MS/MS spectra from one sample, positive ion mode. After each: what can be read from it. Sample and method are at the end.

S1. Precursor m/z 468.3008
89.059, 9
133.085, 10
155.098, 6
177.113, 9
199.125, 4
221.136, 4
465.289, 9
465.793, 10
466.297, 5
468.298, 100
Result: By mass alone: 89.059 C4H9O2+. Often a marker: 89.059 (polyethylene glycol unit); isomers are possible. Elutes at 381 s.

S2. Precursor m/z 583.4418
89.060, 83 C4H9O2+
133.085, 79 C6H13O3+
177.112, 45 C8H17O4+
213.221, 14 C14H29O+
221.137, 18 C10H21O5+
257.247, 35 C16H33O2+
265.163, 13 C12H25O6+
301.273, 23 C18H37O3+
415.254, 24 C18H39O10+
583.442, 100 C30H63O10+ (precursor)
Result: Tentatively Polidocanol, CCCCCCCCCCCCOCCOCCOCCOCCOCCOCCOCCOCCOCCO or a related isomer (C30H62O10, [M+H]+). Likely class: Organooxygen compounds. Elutes at 385 s.
Structure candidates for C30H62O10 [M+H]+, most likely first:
  58% Polidocanol, CCCCCCCCCCCCOCCOCCOCCOCCOCCOCCOCCOCCOCCO
  42% other

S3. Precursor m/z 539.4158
89.060, 81 C4H9O2+
133.085, 96 C6H13O3+
169.195, 16 C12H25+
177.111, 61 C8H17O4+
213.222, 15
221.138, 19 C10H21O5+
257.248, 38
301.274, 24 C18H37O3+
371.226, 31 C16H35O9+
539.415, 100 C28H59O9+ (precursor)
Result: Tentatively Octaethylene glycol monododecyl ether, CCCCCCCCCCCCOCCOCCOCCOCCOCCOCCOCCOCCO or a related isomer (C28H58O9, [M+H]+). Elutes at 387 s.
Structure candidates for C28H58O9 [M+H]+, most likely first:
  51% Octaethylene glycol monododecyl ether, CCCCCCCCCCCCOCCOCCOCCOCCOCCOCCOCCOCCO
  49% other

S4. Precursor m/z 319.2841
85.102, 19
89.060, 94
97.104, 6
99.116, 12 C7H15+
107.068, 7
117.091, 5 C6H13O2+
133.086, 40
151.096, 100 C6H15O4+
169.199, 7
319.283, 29 C18H39O4+ (precursor)
Result: Tentatively Triethylene Glycol Monododecyl Ether, CCCCCCCCCCCCOCCOCCOCCO or a related isomer (C18H38O4, [M+H]+). Elutes at 390 s.
Structure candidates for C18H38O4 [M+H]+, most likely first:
  69% Triethylene Glycol Monododecyl Ether, CCCCCCCCCCCCOCCOCCOCCO
  31% other

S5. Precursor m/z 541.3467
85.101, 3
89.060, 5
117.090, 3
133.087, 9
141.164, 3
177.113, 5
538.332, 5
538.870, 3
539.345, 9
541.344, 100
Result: By mass alone: 89.060 C4H9O2+, 85.101 C6H13+. Often a marker: 89.060 (polyethylene glycol unit); isomers are possible. Elutes at 392 s.

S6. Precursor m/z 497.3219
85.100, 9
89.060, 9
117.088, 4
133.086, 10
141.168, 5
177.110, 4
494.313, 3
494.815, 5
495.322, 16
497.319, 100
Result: By mass alone: 133.086 C6H13O3+, 89.060 C4H9O2+, 85.100 C6H13+. Often a marker: 133.086 (polyethylene glycol unit), 89.060 (polyethylene glycol unit); isomers are possible. Elutes at 393 s.

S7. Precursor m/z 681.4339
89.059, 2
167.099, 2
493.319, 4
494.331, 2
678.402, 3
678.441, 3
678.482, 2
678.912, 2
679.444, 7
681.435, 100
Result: By mass alone: 89.059 C4H9O2+. Often a marker: 89.059 (polyethylene glycol unit); isomers are possible. Elutes at 393 s.

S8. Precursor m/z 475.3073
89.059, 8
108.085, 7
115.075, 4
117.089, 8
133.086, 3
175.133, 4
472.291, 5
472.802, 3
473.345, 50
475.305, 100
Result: By mass alone: 133.086 C6H13O3+, 115.075 C6H11O2+, 89.059 C4H9O2+. Often a marker: 89.059 (polyethylene glycol unit); isomers are possible. Elutes at 394 s.

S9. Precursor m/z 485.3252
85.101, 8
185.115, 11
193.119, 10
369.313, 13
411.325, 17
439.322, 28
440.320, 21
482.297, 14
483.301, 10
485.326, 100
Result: Composition C30H45O5+; not identified further. Elutes at 395 s.

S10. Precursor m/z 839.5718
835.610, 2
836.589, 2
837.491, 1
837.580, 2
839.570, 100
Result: Tentative composition C41H84NaO15+. This ion alone may not settle the call. Elutes at 395 s.

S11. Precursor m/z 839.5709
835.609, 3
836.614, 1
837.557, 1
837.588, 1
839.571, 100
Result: Tentative composition C41H84NaO15+. This ion alone may not settle the call. Elutes at 396 s.

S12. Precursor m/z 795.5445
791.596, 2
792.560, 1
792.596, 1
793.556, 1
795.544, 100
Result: Tentative composition C39H80NaO14+. This ion alone may not settle the call. Elutes at 397 s.

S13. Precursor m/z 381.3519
81.069, 12 C6H9+
85.101, 7 C6H13+
95.083, 7
131.085, 7 C10H11+
133.101, 9 C10H13+
145.101, 20 C11H13+
147.116, 11 C11H15+
159.117, 21
255.210, 9 C19H27+
381.352, 100 C28H45+ (precursor)
Result: Tentative composition C28H45+. Elutes at 398 s.

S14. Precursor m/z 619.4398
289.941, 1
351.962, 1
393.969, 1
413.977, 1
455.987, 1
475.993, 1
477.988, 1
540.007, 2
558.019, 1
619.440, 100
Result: Composition C31H64NaO10+; not identified further. This ion alone may not settle the call. Elutes at 400 s.

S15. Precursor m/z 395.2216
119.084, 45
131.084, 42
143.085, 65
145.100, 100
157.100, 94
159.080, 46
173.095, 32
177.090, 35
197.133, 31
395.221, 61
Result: Composition C25H31O4+; not identified further. Elutes at 401 s.

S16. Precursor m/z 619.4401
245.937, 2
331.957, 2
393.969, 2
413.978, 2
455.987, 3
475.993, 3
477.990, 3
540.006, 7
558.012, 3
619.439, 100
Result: Tentative composition C31H64NaO10+. This ion alone may not settle the call. Elutes at 401 s.

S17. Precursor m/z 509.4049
85.102, 53 C6H13+
89.059, 19
117.090, 35 C6H13O2+
133.084, 24
141.163, 100 C10H21+
177.110, 35
195.122, 27 C8H19O5+
199.204, 28
257.246, 22 C16H33O2+
293.198, 16
Result: Likely formula C27H56O8 ([M+H]+, ion C27H57O8+). This scan alone may not settle the call. Elutes at 403 s.

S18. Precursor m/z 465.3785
85.101, 63 C6H13+
89.060, 19
99.117, 17 C7H15+
117.090, 48 C6H13O2+
133.084, 22
141.163, 100 C10H21+
191.127, 25 C9H19O4+
199.207, 29
257.246, 24 C16H33O2+
463.307, 20
Result: Likely formula C25H52O7 ([M+H]+, ion C25H53O7+). This scan alone may not settle the call. Elutes at 404 s.
Structure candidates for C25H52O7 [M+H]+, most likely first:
  31% CCCCCCCCCCCCCOCCOCCOCCOCCOCCOCCO
  3% CCCCCCC(CCCCC)COCCOCCOCCOCCOCCOCCO
  3% CCCCCCCC(CCCCC)OCCOCCOCCOCCOCCOCCO
  63% other

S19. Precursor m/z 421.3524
85.101, 50 C6H13+
89.059, 29
99.117, 22 C7H15+
101.096, 14 C6H13O+
117.091, 46 C6H13O2+
141.163, 100 C10H21+
147.100, 16
199.208, 25
257.247, 19 C16H33O2+
421.357, 21
Result: Likely formula C23H48O6 ([M+H]+, ion C23H49O6+). Elutes at 404 s.
Structure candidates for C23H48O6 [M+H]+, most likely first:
  10% CCCCCCCCCCOCC(C)OCC(C)OCC(C)OCCOCCO (in silico)
  90% other

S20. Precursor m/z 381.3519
81.071, 8 C6H9+
109.100, 7 C8H13+
119.082, 5
125.134, 7
133.102, 14 C10H13+
145.102, 19 C11H13+
147.115, 11 C11H15+
159.117, 7 C12H15+
201.167, 8
381.352, 100 C28H45+ (precursor)
Result: Tentative composition C28H45+. Elutes at 405 s.

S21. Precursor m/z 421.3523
85.102, 73 C6H13+
89.061, 18
99.116, 33 C7H15+
117.090, 77 C6H13O2+
141.163, 100 C10H21+
147.107, 20
199.205, 32 C13H27O+
205.145, 20
223.154, 18 C10H23O5+
421.352, 38 C23H49O6+ (precursor)
Result: Likely formula C23H48O6 ([M+H]+, ion C23H49O6+). This scan alone may not settle the call. Elutes at 406 s.

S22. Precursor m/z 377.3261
85.101, 70 C6H13+
99.117, 24 C7H15+
101.099, 13
103.074, 24 C5H11O2+
117.090, 18 C6H13O2+
141.163, 100 C10H21+
199.203, 14
237.169, 24 C11H25O5+
257.247, 10 C16H33O2+
377.328, 13 C21H45O5+ (precursor)
Result: Likely formula C21H44O5 ([M+H]+, ion C21H45O5+). Elutes at 407 s.

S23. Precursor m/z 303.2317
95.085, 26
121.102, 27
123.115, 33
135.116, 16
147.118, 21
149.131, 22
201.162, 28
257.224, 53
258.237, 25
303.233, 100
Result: By mass alone: 149.131 C11H17+, 95.085 C7H11+. Elutes at 407 s.

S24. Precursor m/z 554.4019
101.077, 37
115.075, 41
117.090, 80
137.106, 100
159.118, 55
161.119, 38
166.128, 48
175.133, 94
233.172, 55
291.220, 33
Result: By mass alone: 115.075 C6H11O2+. Elutes at 408 s.

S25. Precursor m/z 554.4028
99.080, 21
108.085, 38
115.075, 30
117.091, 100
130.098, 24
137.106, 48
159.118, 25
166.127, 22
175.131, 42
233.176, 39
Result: By mass alone: 115.075 C6H11O2+. Elutes at 409 s.

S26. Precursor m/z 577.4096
175.133, 4 C9H19O3+
397.347, 100 C28H45O+
398.350, 30
399.354, 3
415.356, 8 C28H47O2+
575.408, 6
577.403, 15 C34H57O7+ (precursor)
Result: Tentative composition C34H57O7+. This scan alone may not settle the call. Elutes at 409 s.
Structure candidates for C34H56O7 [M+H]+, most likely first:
  10% CC1CCC2(CC3CC4C5CCC6CC(OC7OC(CO)C(O)C(O)C7O)CCC6(C)C5CCC4(C)C3C2C)OC1
  9% CC(C)C(C)CCC(C)C1CCC2C3CC=C4CC(OC5OC(CO)C(O)C(O)C5O)CCC4(C)C3C(=O)CC12C
  81% other

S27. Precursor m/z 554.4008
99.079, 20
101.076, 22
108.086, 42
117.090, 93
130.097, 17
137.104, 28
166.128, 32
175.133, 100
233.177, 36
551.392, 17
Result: By mass alone: 130.097 C5H12N3O+. Elutes at 409 s.

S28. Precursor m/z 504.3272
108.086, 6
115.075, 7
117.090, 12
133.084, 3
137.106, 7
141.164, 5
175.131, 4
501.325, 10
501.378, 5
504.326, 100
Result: By mass alone: 141.164 C10H21+, 115.075 C6H11O2+. Elutes at 410 s.

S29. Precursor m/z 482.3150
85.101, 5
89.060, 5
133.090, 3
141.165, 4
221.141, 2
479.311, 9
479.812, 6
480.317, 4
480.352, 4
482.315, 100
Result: By mass alone: 89.060 C4H9O2+, 85.101 C6H13+. Often a marker: 89.060 (polyethylene glycol unit); isomers are possible. Elutes at 410 s.

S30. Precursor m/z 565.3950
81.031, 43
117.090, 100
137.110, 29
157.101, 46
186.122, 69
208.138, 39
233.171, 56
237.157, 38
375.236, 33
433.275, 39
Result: By mass alone: 157.101 C12H13+. Elutes at 410 s.
